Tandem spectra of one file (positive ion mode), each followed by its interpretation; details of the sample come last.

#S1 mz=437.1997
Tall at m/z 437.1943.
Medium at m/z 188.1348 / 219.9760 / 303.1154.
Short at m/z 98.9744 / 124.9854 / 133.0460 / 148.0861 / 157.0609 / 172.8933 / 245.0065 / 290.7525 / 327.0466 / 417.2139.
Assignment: Tentative composition C24H31ClN2NaO2+. This ion alone may not settle the call. Retention 314 s.

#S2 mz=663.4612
Tall at m/z 383.1403 [C22H24O4P+] / 439.2038 [C26H32O4P+] / 495.2668 [C30H40O4P+] / 551.3275 [C34H48O4P+].
Medium at m/z 147.1157 [C11H15+] / 251.0443 [C12H12O4P+] / 327.0770 / 328.0819 / 384.1403 / 440.2037 / 496.2703 / 552.3241 / 607.3903 [C38H56O4P+ (loss of C4H8)] / 608.3873.
Assignment: Likely Tris(2,4-di-tert-butylphenyl)phosphate, CC(C)(C)c1ccc(OP(=O)(Oc2ccc(C(C)(C)C)cc2C(C)(C)C)Oc2ccc(C(C)(C)C)cc2C(C)(C)C)c(C(C)(C)C)c1 (C42H63O4P, [M+H]+). Likely class: Organic phosphoric acids and derivatives. Estimated probability 0.83. Retention 378 s.
Candidates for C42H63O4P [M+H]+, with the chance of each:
Tris(2,4-di-tert-butylphenyl)phosphate, CC(C)(C)c1ccc(OP(=O)(Oc2ccc(C(C)(C)C)cc2C(C)(C)C)Oc2ccc(C(C)(C)C)cc2C(C)(C)C)c(C(C)(C)C)c1: 83%
other: 17%

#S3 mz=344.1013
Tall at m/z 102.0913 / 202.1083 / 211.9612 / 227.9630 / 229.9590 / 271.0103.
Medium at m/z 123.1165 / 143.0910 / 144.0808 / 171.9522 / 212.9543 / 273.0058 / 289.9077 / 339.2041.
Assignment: [M+H]+ of C14H22BrN3O2; best candidate, uncertain: bromopride, CCN(CC)CCNC(=O)c1cc(Br)c(N)cc1OC. Retention 183 s.

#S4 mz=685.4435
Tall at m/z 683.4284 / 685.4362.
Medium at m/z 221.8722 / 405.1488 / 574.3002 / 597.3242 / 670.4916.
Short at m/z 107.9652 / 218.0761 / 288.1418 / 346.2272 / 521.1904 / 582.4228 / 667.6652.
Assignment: Tentative composition C42H63NaO4P+. This ion alone may not settle the call. Retention 366 s.

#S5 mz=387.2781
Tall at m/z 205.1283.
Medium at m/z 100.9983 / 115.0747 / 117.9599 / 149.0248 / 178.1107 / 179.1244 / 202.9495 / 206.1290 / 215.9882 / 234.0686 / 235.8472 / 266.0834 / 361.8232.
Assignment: Tentative composition C20H36N4NaO2+. This scan alone may not settle the call. Retention 214 s.

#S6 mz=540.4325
Tall at m/z 283.2612 [C18H35O2+] / 340.3199 [C21H42NO2+].
Medium at m/z 46.9673 / 173.9731 / 230.9337 / 284.2803 / 301.2817 / 339.9452 / 341.3180 / 342.3304 / 366.3396 [C23H44NO2+] / 395.4783 / 422.4090 / 433.4967.
Assignment: Tentative composition C31H58NO6+. This scan alone may not settle the call. Estimated probability 0.78. Retention 366 s.

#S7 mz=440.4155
Tall at m/z 283.2634 [C18H35O2+] / 340.3200 [C21H42NO2+] / 341.3247.
Medium at m/z 102.0931 / 103.0932 / 123.1182 [C9H15+] / 284.2656 / 300.2871 [C18H38NO2+].
Short at m/z 193.9776 / 203.1650 [C11H23O3+] / 251.1314 / 353.6656 / 357.1476 / 438.2417.
Assignment: C27H54NO3+; most likely C27H53NO3 as [M+H]+. No structure assigned. This scan alone may not settle the call. Estimated probability 0.73. Retention 359 s.
Candidates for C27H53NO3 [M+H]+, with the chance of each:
CCCCCCCCCCCCCCCC(=O)OCCN1C(C)(C)CC(O)CC1(C)C (in silico): 15%
other: 85%

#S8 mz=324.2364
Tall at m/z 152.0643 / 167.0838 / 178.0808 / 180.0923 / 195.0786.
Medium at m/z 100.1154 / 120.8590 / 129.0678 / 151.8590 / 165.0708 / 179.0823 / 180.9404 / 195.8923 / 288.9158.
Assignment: Tentative composition C22H30NO+. This scan alone may not settle the call. Much of the strong signal is not assigned to this ion. Retention 249 s.

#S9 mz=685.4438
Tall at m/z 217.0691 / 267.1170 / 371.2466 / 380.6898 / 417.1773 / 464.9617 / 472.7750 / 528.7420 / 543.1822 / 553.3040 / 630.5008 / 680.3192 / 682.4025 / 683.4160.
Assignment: Tentative composition C42H63NaO4P+. This ion alone may not settle the call. Retention 381 s.

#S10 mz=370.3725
Tall at m/z 100.1130 [C6H14N+] / 142.1575 [C9H20N+].
Medium at m/z 143.1620 / 181.0875 / 202.1813 [C11H24NO2+] / 203.1868 / 370.3727.
Short at m/z 78.0890 / 83.8786 / 123.1275 / 160.9203 / 284.2624 / 327.3700 / 368.2951.
Assignment: Tentative composition C23H48NO2+. This scan alone may not settle the call. Estimated probability 0.76. Retention 358 s.

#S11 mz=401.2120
Tall at m/z 77.0426 / 174.0852 / 240.1201 [C12H18NO4+].
Medium at m/z 126.0892 [C7H12NO+] / 150.0910 [C9H12NO+] / 159.0687 / 173.0843 / 175.0947 [C8H15O4+] / 234.1509 [C14H20NO2+] / 236.1103 / 256.8729 / 302.1219 / 318.1243 / 358.1680 [C20H24NO5+ (loss of C2H5N)].
Assignment: Tentative composition C22H29N2O5+. This scan alone may not settle the call. Estimated probability 0.53. Retention 190 s.

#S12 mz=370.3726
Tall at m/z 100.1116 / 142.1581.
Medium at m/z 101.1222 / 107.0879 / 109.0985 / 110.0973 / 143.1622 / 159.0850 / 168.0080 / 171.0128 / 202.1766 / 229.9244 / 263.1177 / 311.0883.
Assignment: Tentative composition C23H48NO2+. This scan alone may not settle the call. Much of the strong signal is not assigned to this ion. Retention 361 s.

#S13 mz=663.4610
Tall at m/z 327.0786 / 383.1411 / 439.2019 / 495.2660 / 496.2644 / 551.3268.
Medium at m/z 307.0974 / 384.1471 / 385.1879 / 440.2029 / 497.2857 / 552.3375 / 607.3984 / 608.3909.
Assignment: Tentative composition C42H64O4P+. This scan alone may not settle the call. Retention 362 s.

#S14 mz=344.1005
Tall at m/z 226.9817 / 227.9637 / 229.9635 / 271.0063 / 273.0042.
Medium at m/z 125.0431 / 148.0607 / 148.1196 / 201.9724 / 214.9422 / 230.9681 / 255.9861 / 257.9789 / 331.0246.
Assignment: [M+H]+ of C14H22BrN3O2; best candidate, uncertain: bromopride, CCN(CC)CCNC(=O)c1cc(Br)c(N)cc1OC. Much of the strong signal is not assigned to this ion. Retention 187 s.

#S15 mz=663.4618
Tall at m/z 383.1404 [C22H24O4P+] / 439.2020 [C26H32O4P+] / 495.2661 [C30H40O4P+] / 551.3323 [C34H48O4P+].
Medium at m/z 251.0389 / 327.0779 / 384.1393 / 440.2015 / 496.2661 / 552.3300 / 607.3896 [C38H56O4P+ (loss of C4H8)] / 608.3829.
Short at m/z 301.6827 / 440.2485.
Assignment: Likely Tris(2,4-di-tert-butylphenyl)phosphate, CC(C)(C)c1ccc(OP(=O)(Oc2ccc(C(C)(C)C)cc2C(C)(C)C)Oc2ccc(C(C)(C)C)cc2C(C)(C)C)c(C(C)(C)C)c1 (C42H63O4P, [M+H]+). Likely class: Organic phosphoric acids and derivatives. Estimated probability 0.82. Retention 379 s.
Candidates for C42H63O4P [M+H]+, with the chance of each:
Tris(2,4-di-tert-butylphenyl)phosphate, CC(C)(C)c1ccc(OP(=O)(Oc2ccc(C(C)(C)C)cc2C(C)(C)C)Oc2ccc(C(C)(C)C)cc2C(C)(C)C)c(C(C)(C)C)c1: 82%
other: 18%

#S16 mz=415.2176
Tall at m/z 119.0858 [C9H11+].
Medium at m/z 86.9301 / 106.9790 / 107.0855 [C8H11+] / 120.0841 / 135.0798 [C9H11O+].
Short at m/z 50.0161 / 61.0615 / 91.0668 / 103.0547 [C8H7+] / 147.0658 / 194.9798 / 210.1145 / 323.8618.
Assignment: Tentative composition C24H32ClN2O2+. This scan alone may not settle the call. Estimated probability 0.76. Retention 314 s.

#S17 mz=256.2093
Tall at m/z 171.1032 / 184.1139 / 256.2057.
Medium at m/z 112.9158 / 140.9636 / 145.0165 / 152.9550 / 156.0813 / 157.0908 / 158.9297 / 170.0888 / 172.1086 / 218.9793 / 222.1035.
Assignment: Tentative composition C18H26N+. This scan alone may not settle the call. Much of the strong signal is not assigned to this ion. Retention 347 s.

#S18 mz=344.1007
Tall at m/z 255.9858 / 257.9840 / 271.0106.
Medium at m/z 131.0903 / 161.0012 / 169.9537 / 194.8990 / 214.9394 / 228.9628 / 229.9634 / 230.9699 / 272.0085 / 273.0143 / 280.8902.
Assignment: Composition C14H23BrN3O2+; not identified further. Much of the strong signal is not assigned to this ion. Retention 181 s.

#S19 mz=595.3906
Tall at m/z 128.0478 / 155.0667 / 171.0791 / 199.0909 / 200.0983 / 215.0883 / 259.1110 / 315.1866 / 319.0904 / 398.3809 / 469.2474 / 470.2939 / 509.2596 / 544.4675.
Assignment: Tentative composition C33H55O9+. This scan alone may not settle the call. Retention 372 s.

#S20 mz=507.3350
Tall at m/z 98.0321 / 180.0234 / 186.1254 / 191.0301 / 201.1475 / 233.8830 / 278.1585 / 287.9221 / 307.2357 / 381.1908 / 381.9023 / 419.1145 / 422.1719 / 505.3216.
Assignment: Tentative composition C29H47O7+. This scan alone may not settle the call. Much of the strong signal is not assigned to this ion. Retention 375 s.

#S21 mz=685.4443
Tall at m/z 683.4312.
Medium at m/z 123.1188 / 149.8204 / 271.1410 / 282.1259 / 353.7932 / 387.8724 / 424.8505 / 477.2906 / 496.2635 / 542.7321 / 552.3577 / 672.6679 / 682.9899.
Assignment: Tentative composition C42H63NaO4P+. This ion alone may not settle the call. Retention 371 s.

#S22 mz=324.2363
Tall at m/z 100.1134 [C6H14N+] / 167.0846 [C13H11+] / 178.0782 / 324.2337 [C22H30NO+ (precursor)].
Medium at m/z 117.0668 / 152.0611 / 153.0666 / 165.0707 [C13H9+] / 166.0757 / 179.0817 / 180.0874 / 195.0804 [C14H11O+] / 196.0809 / 223.1108 [C16H15O+].
Assignment: Tentative composition C22H30NO+. This scan alone may not settle the call. Estimated probability 0.76. Retention 256 s.

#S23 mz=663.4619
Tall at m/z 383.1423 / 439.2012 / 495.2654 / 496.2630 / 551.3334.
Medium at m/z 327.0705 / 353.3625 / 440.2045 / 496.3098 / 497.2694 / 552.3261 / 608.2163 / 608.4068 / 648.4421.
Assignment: Composition C42H64O4P+; not identified further. This scan alone may not settle the call. Much of the strong signal is not assigned to this ion. Retention 361 s.

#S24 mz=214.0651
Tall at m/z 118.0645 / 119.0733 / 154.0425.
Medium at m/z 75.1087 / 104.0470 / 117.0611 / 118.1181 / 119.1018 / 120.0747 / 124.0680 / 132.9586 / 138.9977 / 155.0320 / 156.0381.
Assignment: Tentative composition C14H9NNa+. This ion alone may not settle the call. Much of the strong signal is not assigned to this ion. Retention 188 s.

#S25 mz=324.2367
Tall at m/z 100.1120 [C6H14N+] / 152.0645 / 166.0772 / 167.0847 [C13H11+] / 178.0769 / 324.2328 [C22H30NO+ (precursor)].
Medium at m/z 117.0733 / 145.0654 [C10H9O+] / 165.0692 [C13H9+] / 168.0912 / 179.0827 / 195.0776 [C14H11O+] / 223.1102 [C16H15O+] / 224.1169.
Assignment: Tentative composition C22H30NO+. Estimated probability 0.80. Retention 259 s.

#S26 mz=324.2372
Tall at m/z 165.0705 [C13H9+] / 167.0848 [C13H11+] / 178.0780 / 195.0809 [C14H11O+].
Medium at m/z 100.1130 [C6H14N+] / 101.1189 / 105.0714 [C8H9+] / 115.0528 [C9H7+] / 117.0704 [C9H9+] / 152.0618 / 166.0776 / 168.0877 / 179.0837 / 223.1118 [C16H15O+].
Assignment: Tentative composition C22H30NO+. Estimated probability 0.80. Retention 268 s.

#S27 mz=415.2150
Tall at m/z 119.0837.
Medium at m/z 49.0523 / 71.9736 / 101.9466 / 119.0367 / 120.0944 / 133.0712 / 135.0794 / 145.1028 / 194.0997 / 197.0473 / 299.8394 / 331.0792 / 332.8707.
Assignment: Tentative composition C24H31O6+. Much of the strong signal is not assigned to this ion. Retention 311 s.

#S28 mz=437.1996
Tall at m/z 437.1942 [C24H31ClN2NaO2+ (precursor)].
Medium at m/z 303.1198 [C15H21ClN2NaO+].
Short at m/z 97.9750 [C2H2ClNNa+] / 107.0861 [C8H11+] / 120.0884 / 151.1952 / 161.0920 [C9H14NaO+] / 167.9180 / 245.0845 [C14H14ClN2+] / 263.9743 / 281.0941 / 304.1291 [C18H19NNaO2+] / 362.0849 / 394.8338.
Assignment: Tentative composition C24H31ClN2NaO2+. This ion alone may not settle the call. Estimated probability 0.62. Retention 313 s.

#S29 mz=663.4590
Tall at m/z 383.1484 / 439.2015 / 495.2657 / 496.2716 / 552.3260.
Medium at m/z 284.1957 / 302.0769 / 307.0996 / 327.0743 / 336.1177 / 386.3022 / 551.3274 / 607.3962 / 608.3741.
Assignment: Tentative composition C42H64O4P+. Much of the strong signal is not assigned to this ion. Retention 343 s.

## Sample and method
MS platform: maXis
This injection: dose: 10 µM; run type: standard; extract: methanol
Data set: NIH Pharmacologically Active Library
MassIVE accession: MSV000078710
